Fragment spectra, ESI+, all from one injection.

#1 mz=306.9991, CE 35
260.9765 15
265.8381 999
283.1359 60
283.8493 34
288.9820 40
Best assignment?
Reads as inorganic or metal-containing ion. Confidence 0.65. Eluted at 17.0 min.

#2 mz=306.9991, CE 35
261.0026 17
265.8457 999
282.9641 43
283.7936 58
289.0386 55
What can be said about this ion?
Reads as inorganic or metal-containing ion. Confidence 0.65. Eluted at 16.4 min.

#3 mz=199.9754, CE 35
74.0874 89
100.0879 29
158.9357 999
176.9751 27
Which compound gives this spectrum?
Reads as inorganic or metal-containing ion. Confidence 0.65. The spectrum may be mixed. Eluted at 16.8 min.

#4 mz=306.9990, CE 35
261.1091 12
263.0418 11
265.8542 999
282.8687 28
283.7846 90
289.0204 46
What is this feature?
Reads as inorganic or metal-containing ion. Confidence 0.65. Eluted at 16.2 min.

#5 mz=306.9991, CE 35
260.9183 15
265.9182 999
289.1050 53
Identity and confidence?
Reads as inorganic or metal-containing ion. A better scan would help confirm this. Confidence 0.78. Eluted at 17.2 min.

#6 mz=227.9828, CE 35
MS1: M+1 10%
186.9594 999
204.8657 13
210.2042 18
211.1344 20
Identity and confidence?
Reads as inorganic or metal-containing ion. Confidence 0.65. Eluted at 17.4 min.

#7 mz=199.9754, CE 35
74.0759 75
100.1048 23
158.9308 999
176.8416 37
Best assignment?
Reads as inorganic or metal-containing ion. Confidence 0.65. The spectrum may be mixed. Eluted at 16.1 min.

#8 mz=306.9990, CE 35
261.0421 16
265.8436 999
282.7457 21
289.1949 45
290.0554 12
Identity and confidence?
Reads as inorganic or metal-containing ion. Confidence 0.65. Eluted at 17.3 min.

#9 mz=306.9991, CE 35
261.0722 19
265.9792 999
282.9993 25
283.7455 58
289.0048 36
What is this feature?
Reads as inorganic or metal-containing ion. Confidence 0.65. Eluted at 16.8 min.

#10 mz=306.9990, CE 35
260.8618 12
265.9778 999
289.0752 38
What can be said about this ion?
Reads as inorganic or metal-containing ion. A better scan would help confirm this. Confidence 0.78. Eluted at 17.4 min.

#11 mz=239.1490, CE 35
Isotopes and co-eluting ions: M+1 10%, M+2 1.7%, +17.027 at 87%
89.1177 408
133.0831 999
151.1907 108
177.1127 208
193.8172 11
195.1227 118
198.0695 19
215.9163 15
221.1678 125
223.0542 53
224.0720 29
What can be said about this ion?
Tentative composition C10H23O6+. This spectrum alone may not be enough to confirm it. Much of the strong signal is not assigned to this ion. Eluted at 16.5 min.

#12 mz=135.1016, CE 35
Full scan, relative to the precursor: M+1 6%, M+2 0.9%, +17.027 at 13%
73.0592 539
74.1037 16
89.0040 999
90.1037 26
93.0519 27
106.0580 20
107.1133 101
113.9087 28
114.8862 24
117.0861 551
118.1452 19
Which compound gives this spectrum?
Tentative composition C6H15O3+. Much of the strong signal is not assigned to this ion. Eluted at 17.5 min.

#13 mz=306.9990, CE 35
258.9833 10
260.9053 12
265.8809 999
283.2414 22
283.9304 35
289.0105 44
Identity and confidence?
Reads as inorganic or metal-containing ion. Confidence 0.65. Eluted at 16.2 min.

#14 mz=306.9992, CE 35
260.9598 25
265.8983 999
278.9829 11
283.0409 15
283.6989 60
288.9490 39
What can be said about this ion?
Reads as inorganic or metal-containing ion. Confidence 0.65. Eluted at 16.4 min.

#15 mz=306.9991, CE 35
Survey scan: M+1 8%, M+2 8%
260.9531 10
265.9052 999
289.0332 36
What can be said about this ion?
Reads as inorganic or metal-containing ion. A better scan would help confirm this. Confidence 0.78. Eluted at 17.2 min.

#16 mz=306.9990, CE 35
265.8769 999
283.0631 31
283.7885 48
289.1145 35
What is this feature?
Reads as inorganic or metal-containing ion. Confidence 0.65. Eluted at 17.3 min.

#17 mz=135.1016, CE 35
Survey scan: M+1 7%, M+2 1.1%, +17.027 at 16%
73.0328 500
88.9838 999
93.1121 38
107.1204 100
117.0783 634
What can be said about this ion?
Tentative composition C6H15O3+. A better scan would help confirm this. Much of the strong signal is not assigned to this ion. Eluted at 17.5 min.

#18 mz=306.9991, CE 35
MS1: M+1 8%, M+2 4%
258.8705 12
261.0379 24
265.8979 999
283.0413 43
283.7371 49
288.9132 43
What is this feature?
Reads as inorganic or metal-containing ion. Confidence 0.65. Eluted at 16.6 min.

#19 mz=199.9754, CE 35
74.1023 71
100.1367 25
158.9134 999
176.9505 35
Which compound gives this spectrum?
Reads as inorganic or metal-containing ion. Confidence 0.65. The spectrum may be mixed. Eluted at 17.5 min.

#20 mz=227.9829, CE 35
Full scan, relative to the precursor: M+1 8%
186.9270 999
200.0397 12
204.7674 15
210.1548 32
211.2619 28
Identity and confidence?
Reads as inorganic or metal-containing ion. Confidence 0.65. Eluted at 16.7 min.

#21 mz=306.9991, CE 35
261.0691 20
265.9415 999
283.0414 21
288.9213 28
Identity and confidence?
Reads as inorganic or metal-containing ion. Confidence 0.65. Eluted at 16.7 min.

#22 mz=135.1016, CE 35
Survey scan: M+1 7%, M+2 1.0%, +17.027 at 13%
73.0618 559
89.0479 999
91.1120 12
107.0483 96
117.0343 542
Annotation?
Tentative composition C6H15O3+. Much of the strong signal is not assigned to this ion. Eluted at 17.6 min.

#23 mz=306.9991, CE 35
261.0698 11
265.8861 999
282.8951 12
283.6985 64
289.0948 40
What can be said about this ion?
Reads as inorganic or metal-containing ion. Confidence 0.65. Eluted at 16.8 min.

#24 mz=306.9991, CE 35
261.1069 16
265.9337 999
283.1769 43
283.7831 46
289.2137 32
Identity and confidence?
Reads as inorganic or metal-containing ion. A better scan would help confirm this. Confidence 0.78. Eluted at 17.3 min.

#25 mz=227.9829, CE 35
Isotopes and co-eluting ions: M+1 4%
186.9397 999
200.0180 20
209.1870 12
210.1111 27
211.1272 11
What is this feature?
Reads as inorganic or metal-containing ion. Confidence 0.65. Eluted at 17.2 min.

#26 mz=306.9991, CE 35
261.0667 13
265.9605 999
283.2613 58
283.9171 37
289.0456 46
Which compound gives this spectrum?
Reads as inorganic or metal-containing ion. Confidence 0.65. Eluted at 16.4 min.

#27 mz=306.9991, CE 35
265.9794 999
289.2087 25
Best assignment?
Reads as inorganic or metal-containing ion. A better scan would help confirm this. Confidence 0.78. Eluted at 17.5 min.

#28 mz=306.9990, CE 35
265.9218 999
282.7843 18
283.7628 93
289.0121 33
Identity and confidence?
Reads as inorganic or metal-containing ion. Confidence 0.65. Eluted at 17.4 min.

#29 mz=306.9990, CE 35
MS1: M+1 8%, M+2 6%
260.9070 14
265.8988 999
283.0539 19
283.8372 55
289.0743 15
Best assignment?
Reads as inorganic or metal-containing ion. A better scan would help confirm this. Confidence 0.78. Eluted at 17.5 min.

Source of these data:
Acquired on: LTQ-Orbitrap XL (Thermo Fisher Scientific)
Sample metadata: a blank or control run
Dataset: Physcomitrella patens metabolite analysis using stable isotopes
